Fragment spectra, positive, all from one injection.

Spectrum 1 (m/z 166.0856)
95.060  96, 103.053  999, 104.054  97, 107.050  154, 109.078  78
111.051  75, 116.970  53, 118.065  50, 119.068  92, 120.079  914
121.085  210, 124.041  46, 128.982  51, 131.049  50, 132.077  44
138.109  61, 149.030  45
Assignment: Ion C9H12NO2+, likely [M+H]+ of C9H11NO2; structure open. This scan alone may not settle the call. Retention time: 27 s.
Assigned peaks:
  131.049 C9H7O+
  120.079 C8H10N+
  118.065 C8H8N+
  107.050 C7H7O+
  103.053 C8H7+
Possible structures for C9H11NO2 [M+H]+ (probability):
  Phenylalanine, NC(Cc1ccccc1)C(=O)O (0.24)
  other (0.76)

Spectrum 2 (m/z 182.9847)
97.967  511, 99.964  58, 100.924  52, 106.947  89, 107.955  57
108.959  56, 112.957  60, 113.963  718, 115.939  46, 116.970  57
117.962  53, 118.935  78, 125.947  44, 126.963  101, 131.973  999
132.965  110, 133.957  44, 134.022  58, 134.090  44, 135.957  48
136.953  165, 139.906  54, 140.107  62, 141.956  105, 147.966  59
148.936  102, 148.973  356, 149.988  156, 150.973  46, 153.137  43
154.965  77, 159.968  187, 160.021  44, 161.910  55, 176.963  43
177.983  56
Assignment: Reads as inorganic or metal-containing ion. Retention time: 58 s.

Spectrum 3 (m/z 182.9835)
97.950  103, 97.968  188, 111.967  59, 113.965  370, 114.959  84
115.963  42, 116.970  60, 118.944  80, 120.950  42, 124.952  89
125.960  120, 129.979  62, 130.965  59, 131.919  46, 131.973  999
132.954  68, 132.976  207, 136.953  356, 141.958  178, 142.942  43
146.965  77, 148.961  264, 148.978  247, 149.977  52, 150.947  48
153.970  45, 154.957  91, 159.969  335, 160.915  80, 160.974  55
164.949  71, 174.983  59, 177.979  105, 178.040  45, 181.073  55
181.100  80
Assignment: Best ion formula, uncertain: C9H4KO2+. Another ion of the same compound would help confirm this. Some main peaks are unassigned, so the spectrum may be mixed. Retention time: 156 s.

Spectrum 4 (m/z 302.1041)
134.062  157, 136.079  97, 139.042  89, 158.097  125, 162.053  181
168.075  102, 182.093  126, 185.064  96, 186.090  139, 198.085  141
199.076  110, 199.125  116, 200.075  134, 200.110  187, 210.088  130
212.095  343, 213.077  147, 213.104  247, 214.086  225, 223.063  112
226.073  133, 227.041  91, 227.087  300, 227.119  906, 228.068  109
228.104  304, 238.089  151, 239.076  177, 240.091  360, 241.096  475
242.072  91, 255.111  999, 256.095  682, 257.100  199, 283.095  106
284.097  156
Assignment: Reads as metal adduct ion. Retention time: 206 s.

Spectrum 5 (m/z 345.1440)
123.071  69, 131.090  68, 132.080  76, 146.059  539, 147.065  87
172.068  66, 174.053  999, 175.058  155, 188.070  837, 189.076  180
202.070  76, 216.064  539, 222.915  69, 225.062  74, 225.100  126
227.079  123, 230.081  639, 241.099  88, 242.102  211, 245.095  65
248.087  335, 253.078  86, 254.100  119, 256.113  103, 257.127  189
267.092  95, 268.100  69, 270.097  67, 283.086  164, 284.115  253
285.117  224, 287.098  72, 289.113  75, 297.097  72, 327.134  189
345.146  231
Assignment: Ion C18H21N2O5+, likely [M+H]+ of C18H20N2O5; structure open. Retention time: 238 s.
Assigned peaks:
  345.146 C18H21N2O5+ precursor
  327.134 C18H19N2O4+
  257.127 C15H17N2O2+
  254.100 C12H16NO5+
  242.102 C11H16NO5+
  241.099 C14H13N2O2+
  230.081 C13H12NO3+
  216.064 C12H10NO3+
  202.070 C8H12NO5+
  188.070 C11H10NO2+
  174.053 C10H8NO2+
  146.059 C9H8NO+
  132.080 C9H10N+

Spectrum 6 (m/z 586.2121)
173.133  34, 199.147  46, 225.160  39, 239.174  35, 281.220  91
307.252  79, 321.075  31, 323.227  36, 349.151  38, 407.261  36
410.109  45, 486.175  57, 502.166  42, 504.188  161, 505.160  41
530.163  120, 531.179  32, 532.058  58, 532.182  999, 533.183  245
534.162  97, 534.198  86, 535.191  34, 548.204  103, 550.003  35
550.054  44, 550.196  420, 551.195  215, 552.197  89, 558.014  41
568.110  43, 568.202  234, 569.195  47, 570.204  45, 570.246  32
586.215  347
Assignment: Losses from the precursor: H2O to 568.202, 2 H2O to 550.196, 3 H2O to 532.182. Tentative formulas, best first: C26H36NO14+, score 0.80. The first would be C26H35NO14 as [M+H]+. Assuming C26H36NO14+: fragments: 568.202 C26H34NO13+, 550.196 C26H32NO12+, 534.162 C25H28NO12+, 532.182 C26H30NO11+, 504.188 C25H30NO10+, 486.175 C25H28NO9+, 410.109 C18H20NO10+, 199.147 C15H19+. Retention time: 240 s.

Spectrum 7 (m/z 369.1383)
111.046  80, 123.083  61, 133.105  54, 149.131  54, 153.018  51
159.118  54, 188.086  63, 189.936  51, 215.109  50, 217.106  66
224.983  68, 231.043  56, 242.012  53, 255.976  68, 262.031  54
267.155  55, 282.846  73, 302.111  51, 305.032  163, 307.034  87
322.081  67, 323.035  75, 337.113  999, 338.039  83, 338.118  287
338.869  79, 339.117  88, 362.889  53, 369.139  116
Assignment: Ion C18H22N2NaO5+, likely [M+Na]+ of C18H22N2O5; structure open. Another ion of the same compound would help confirm this. Retention time: 249 s.
Assigned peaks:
  369.139 C18H22N2NaO5+ precursor
  337.113 C17H18N2NaO4+
  159.118 C12H15+
  153.018 C7H5O4+

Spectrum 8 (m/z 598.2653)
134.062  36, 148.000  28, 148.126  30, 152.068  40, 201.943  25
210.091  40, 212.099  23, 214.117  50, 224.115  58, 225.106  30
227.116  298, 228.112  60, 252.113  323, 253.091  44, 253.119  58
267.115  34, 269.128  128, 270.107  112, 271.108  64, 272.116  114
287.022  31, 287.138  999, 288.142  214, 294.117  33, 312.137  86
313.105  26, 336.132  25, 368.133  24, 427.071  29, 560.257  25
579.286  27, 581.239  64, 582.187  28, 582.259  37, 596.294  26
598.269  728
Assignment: Not annotated. Retention time: 268 s.

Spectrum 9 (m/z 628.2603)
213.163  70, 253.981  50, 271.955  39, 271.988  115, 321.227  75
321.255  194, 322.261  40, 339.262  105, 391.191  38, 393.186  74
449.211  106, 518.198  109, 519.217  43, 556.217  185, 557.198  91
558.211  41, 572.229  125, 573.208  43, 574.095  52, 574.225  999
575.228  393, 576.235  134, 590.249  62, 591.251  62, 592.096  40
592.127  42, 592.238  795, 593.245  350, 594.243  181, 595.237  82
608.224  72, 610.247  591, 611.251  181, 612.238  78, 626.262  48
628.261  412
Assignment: Losses from the precursor: H2O to 610.247, 2 H2O to 592.238, 3 H2O to 574.225. Retention time: 272 s.

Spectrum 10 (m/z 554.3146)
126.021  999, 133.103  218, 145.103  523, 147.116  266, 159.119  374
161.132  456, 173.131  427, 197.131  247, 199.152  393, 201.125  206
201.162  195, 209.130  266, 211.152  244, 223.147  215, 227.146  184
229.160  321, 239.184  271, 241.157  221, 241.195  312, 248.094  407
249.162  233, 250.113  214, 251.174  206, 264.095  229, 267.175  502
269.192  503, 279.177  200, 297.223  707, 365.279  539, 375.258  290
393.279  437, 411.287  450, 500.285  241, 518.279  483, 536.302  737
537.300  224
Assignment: Best ion formula, uncertain: C29H48NO7S+. Retention time: 276 s.
Assigned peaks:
  536.302 C29H46NO6S+
  500.285 C29H42NO4S+
  411.287 C27H39O3+
  375.258 C20H39O4S+
  279.177 C17H27OS+
  267.175 C19H23O+
  249.162 C19H21+
  248.094 C10H18NO4S+
  241.195 C18H25+
  241.157 C17H21O+
  239.184 C15H27S+
  227.146 C13H23OS+
  223.147 C17H19+
  211.152 C13H23S+
  209.130 C16H17+
  201.162 C15H21+
  199.152 C12H23S+
  197.131 C15H17+
  173.131 C13H17+
  161.132 C12H17+
  159.119 C9H19S+
  147.116 C11H15+
  133.103 C7H17S+
  126.021 C2H8NO3S+

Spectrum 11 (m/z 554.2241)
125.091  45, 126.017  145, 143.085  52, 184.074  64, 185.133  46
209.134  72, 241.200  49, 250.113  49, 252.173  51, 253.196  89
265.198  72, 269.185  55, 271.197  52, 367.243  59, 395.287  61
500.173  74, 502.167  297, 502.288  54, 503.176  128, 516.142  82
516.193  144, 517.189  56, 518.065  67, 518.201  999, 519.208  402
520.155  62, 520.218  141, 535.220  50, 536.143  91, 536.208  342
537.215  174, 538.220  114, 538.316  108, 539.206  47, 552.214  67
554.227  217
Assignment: Losses from the precursor: 2 H2O to 518.201. Tentative formulas, best first: C26H36NO12+, score 0.11. Retention time: 282 s.

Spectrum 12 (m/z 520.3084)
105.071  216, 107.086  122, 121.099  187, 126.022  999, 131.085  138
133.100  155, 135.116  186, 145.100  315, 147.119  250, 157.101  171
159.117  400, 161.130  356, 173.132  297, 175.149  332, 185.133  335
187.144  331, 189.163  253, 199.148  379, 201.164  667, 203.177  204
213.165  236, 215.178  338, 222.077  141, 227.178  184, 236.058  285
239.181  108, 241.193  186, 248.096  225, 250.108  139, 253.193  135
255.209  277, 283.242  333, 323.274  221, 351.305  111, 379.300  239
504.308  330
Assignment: Best ion formula, uncertain: C29H46NO5S+. This scan alone may not settle the call. Retention time: 290 s.
Assigned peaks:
  283.242 C21H31+
  255.209 C19H27+
  253.193 C19H25+
  248.096 C10H18NO4S+
  241.193 C18H25+
  236.058 C8H14NO5S+
  227.178 C17H23+
  215.178 C16H23+
  213.165 C16H21+
  201.164 C15H21+
  199.148 C15H19+
  189.163 C14H21+
  185.133 C14H17+
  175.149 C13H19+
  173.132 C13H17+
  159.117 C12H15+
  157.101 C12H13+
  147.119 C8H19S+
  145.100 C11H13+
  135.116 C10H15+
  133.100 C10H13+
  131.085 C10H11+
  126.022 C2H8NO3S+
  107.086 C8H11+
  105.071 C8H9+
Possible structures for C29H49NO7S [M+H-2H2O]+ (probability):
  CC(C(=O)CCC(C)C1CCC2C3C(O)CC4CC(O)CCC4(C)C3CCC12C)C(=O)NCCS(=O)(=O)O (in silico) (0.11)
  other (0.89)

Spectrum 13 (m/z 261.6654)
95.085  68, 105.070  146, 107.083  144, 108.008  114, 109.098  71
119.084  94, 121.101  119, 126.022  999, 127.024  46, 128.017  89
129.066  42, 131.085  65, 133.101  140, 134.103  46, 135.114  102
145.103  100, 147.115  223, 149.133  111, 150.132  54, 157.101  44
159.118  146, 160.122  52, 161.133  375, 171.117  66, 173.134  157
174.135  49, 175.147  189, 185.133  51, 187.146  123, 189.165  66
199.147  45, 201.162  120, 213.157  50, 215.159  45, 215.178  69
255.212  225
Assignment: No confident match or formula. Retention time: 293 s.

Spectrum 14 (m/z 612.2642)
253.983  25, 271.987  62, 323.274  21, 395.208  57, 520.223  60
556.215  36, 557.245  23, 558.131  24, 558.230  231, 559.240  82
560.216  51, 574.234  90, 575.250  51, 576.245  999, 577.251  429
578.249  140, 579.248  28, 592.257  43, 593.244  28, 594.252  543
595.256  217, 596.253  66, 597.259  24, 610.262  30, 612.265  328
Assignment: Losses from the precursor: H2O to 594.252, 2 H2O to 576.245, 3 H2O to 558.230. Tentative formulas, best first: C33H37F3N3O5+, score 0.49; C34H41F2NO5P+, score 0.49. Retention time: 295 s.

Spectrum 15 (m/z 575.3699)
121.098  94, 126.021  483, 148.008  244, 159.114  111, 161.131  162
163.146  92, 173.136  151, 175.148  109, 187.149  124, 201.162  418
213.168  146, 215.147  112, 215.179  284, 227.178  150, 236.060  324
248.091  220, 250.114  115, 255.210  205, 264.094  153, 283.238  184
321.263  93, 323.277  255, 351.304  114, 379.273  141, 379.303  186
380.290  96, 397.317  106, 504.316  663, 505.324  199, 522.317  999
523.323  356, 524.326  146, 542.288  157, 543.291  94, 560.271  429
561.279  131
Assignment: Ion C29H55N2O7S+, likely [M+NH4]+ of C29H51NO7S; structure open. Likely class: Steroids and steroid derivatives. Retention time: 299 s.
Assigned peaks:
  504.316 C29H46NO4S+
  323.277 C21H39S+
  283.238 C16H31N2O2+
  255.210 C19H27+
  248.091 C13H14NO4+
  236.060 C8H14NO5S+
  227.178 C17H23+
  215.179 C16H23+
  215.147 C12H23OS+
  213.168 C13H25S+
  201.162 C15H21+
  187.149 C14H19+
  175.148 C13H19+
  173.136 C10H21S+
  161.131 C12H17+
  159.114 C7H15N2O2+
  126.021 C2H8NO3S+
  121.098 C4H13N2O2+
Possible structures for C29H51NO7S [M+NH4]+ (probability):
  CC(CCC(O)C(C)C(=O)NCCS(=O)(=O)O)C1CCC2C3C(O)CC4CC(O)CCC4(C)C3CCC12C (in silico) (0.17)
  other (0.83)

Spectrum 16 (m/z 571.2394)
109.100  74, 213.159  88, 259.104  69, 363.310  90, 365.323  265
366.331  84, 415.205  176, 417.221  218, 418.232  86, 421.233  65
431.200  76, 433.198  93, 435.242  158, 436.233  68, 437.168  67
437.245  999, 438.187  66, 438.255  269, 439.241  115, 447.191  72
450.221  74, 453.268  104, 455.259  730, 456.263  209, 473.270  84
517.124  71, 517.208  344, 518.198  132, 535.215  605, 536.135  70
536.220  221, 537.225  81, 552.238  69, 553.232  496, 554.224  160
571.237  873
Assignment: Losses from the precursor: H2O to 553.232, 2 H2O to 535.215, 3 H2O to 517.208. Retention time: 328 s.

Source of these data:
Source given for the study: animalia
Acquired on: maXis
Preparation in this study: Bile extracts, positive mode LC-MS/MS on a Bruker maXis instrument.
Method: positive mode LC-MS/MS, maXis
Material: bile
Dataset: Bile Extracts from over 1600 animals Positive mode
